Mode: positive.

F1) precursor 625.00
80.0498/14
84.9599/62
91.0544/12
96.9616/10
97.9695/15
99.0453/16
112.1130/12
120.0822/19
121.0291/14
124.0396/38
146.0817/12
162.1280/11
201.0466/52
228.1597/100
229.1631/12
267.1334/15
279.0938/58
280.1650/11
Reads as inorganic or metal-containing ion. A better scan would help confirm this. (p = 0.78). Retention 2.5 min.

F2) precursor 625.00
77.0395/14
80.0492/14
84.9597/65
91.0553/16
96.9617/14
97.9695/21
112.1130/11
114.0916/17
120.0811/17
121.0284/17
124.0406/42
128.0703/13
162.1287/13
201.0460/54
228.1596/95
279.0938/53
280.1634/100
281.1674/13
Reads as inorganic or metal-containing ion. A better scan would help confirm this. (p = 0.78). Retention 2.5 min.

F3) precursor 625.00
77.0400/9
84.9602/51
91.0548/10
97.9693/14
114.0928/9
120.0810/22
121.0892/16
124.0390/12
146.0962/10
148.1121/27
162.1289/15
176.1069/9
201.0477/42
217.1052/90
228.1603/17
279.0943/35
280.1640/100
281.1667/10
Reads as inorganic or metal-containing ion. A better scan would help confirm this. (p = 0.78). Retention 2.5 min.

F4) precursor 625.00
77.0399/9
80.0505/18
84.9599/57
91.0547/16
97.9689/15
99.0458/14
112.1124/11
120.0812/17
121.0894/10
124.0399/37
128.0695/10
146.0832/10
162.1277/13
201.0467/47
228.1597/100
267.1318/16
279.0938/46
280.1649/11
Reads as inorganic or metal-containing ion. A better scan would help confirm this. (p = 0.78). Retention 2.5 min.

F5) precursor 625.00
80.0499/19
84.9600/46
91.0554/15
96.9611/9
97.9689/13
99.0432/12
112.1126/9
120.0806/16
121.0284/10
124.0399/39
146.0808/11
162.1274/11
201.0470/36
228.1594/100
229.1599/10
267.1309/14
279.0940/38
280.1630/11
Reads as inorganic or metal-containing ion. A better scan would help confirm this. (p = 0.78). Retention 2.5 min.

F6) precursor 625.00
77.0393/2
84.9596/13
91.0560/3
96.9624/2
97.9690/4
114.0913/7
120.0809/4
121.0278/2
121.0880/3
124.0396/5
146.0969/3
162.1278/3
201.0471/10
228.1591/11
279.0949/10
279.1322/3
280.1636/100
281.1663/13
Reads as inorganic or metal-containing ion. A better scan would help confirm this. (p = 0.78). Retention 2.5 min.

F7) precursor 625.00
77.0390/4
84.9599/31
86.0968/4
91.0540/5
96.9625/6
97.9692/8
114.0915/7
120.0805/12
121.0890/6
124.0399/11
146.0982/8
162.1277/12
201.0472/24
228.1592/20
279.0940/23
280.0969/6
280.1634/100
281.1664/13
Reads as inorganic or metal-containing ion. A better scan would help confirm this. (p = 0.78). Retention 2.5 min.

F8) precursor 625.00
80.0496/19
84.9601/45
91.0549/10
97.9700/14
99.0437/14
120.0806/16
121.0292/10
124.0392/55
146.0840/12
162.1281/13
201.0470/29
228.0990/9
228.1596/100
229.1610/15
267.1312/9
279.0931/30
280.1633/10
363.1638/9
Reads as inorganic or metal-containing ion. A better scan would help confirm this. (p = 0.78). Retention 2.6 min.

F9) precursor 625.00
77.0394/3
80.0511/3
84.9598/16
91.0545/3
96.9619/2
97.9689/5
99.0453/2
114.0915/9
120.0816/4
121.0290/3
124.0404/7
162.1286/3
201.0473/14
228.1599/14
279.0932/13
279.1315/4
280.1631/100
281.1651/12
Reads as inorganic or metal-containing ion. A better scan would help confirm this. (p = 0.78). Retention 2.5 min.

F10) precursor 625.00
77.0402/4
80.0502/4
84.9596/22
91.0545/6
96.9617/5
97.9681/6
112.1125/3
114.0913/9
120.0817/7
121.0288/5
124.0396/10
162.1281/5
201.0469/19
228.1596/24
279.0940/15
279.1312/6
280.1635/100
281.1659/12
Reads as inorganic or metal-containing ion. A better scan would help confirm this. (p = 0.78). Retention 2.5 min.

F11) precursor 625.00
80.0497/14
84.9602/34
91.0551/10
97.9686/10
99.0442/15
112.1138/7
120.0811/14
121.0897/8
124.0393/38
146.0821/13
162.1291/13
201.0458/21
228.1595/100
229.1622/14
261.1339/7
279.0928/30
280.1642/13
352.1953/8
Reads as inorganic or metal-containing ion. A better scan would help confirm this. (p = 0.78). Retention 2.6 min.

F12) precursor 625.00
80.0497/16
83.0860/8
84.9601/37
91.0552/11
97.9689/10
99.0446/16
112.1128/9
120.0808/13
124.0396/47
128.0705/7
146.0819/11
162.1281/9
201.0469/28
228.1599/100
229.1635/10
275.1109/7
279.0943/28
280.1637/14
Reads as inorganic or metal-containing ion. A better scan would help confirm this. (p = 0.78). Retention 2.6 min.

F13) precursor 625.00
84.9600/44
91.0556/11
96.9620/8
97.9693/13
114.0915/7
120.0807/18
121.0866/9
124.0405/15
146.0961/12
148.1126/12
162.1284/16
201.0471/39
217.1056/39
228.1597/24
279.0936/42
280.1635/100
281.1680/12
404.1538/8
Reads as inorganic or metal-containing ion. A better scan would help confirm this. (p = 0.78). Retention 2.5 min.

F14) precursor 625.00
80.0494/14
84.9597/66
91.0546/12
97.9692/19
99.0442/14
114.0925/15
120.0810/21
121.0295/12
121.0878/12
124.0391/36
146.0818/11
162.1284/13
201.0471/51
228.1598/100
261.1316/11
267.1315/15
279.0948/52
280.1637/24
Reads as inorganic or metal-containing ion. A better scan would help confirm this. (p = 0.78). Retention 2.5 min.

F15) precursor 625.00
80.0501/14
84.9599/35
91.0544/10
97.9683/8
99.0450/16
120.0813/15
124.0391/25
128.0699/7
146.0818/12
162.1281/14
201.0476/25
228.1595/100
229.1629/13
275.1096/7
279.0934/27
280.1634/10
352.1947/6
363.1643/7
Reads as inorganic or metal-containing ion. A better scan would help confirm this. (p = 0.78). Retention 2.6 min.

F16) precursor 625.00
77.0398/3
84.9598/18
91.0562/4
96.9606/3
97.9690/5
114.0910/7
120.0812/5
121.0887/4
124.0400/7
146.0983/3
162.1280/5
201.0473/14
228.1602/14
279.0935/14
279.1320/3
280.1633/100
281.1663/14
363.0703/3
Reads as inorganic or metal-containing ion. A better scan would help confirm this. (p = 0.78). Retention 2.5 min.

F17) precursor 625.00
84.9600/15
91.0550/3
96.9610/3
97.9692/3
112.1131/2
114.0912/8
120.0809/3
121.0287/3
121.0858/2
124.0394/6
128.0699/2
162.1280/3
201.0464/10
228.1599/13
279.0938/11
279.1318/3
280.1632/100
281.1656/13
Reads as inorganic or metal-containing ion. A better scan would help confirm this. (p = 0.78). Retention 2.5 min.

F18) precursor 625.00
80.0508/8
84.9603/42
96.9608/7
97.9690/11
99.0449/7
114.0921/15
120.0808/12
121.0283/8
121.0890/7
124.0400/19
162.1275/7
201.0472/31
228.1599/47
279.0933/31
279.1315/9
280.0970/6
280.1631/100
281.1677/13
Reads as inorganic or metal-containing ion. A better scan would help confirm this. (p = 0.78). Retention 2.5 min.

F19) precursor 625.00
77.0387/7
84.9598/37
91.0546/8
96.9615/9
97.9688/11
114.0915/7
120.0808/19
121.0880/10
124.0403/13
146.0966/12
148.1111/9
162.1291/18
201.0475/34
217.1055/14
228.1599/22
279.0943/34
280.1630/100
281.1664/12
Reads as inorganic or metal-containing ion. A better scan would help confirm this. (p = 0.78). Retention 2.5 min.

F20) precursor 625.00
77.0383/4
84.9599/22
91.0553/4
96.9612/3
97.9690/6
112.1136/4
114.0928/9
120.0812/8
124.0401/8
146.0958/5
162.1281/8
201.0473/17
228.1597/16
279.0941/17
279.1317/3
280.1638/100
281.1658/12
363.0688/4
Reads as inorganic or metal-containing ion. A better scan would help confirm this. (p = 0.78). Retention 2.5 min.

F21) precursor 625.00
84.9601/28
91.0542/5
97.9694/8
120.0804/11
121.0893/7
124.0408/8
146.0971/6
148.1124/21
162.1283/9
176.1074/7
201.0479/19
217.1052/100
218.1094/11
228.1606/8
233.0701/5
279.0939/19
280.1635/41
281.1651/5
Reads as inorganic or metal-containing ion. A better scan would help confirm this. (p = 0.78). Retention 2.5 min.

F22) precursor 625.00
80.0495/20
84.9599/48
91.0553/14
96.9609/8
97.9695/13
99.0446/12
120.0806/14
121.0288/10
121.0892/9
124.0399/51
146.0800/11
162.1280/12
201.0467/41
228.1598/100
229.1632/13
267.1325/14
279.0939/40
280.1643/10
Reads as inorganic or metal-containing ion. A better scan would help confirm this. (p = 0.78). Retention 2.6 min.

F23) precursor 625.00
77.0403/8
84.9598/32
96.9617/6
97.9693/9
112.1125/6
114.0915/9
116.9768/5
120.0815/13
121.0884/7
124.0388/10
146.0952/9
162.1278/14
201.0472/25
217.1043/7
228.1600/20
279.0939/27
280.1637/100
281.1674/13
Reads as inorganic or metal-containing ion. A better scan would help confirm this. (p = 0.78). Retention 2.5 min.

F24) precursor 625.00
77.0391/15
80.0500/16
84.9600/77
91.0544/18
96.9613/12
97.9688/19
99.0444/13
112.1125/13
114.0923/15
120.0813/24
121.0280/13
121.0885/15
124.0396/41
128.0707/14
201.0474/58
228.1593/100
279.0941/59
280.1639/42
Reads as inorganic or metal-containing ion. A better scan would help confirm this. (p = 0.78). Retention 2.5 min.

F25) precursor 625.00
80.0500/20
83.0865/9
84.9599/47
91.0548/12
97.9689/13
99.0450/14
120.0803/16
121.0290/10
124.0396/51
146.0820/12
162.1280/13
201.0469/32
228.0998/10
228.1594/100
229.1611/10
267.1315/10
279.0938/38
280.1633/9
Reads as inorganic or metal-containing ion. A better scan would help confirm this. (p = 0.78). Retention 2.6 min.

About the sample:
Source given for the study: cover crops
Preparation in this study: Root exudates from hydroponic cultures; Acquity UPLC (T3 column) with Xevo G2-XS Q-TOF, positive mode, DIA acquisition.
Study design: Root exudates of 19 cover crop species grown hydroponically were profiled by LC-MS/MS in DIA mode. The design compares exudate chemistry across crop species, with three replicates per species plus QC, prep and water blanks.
Setting: hydroponic
Material: root exudate
Method: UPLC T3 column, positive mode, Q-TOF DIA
Dataset: CoverCrop RootExudates LCMS/MS DIA
Keywords: cover crops, root exudates
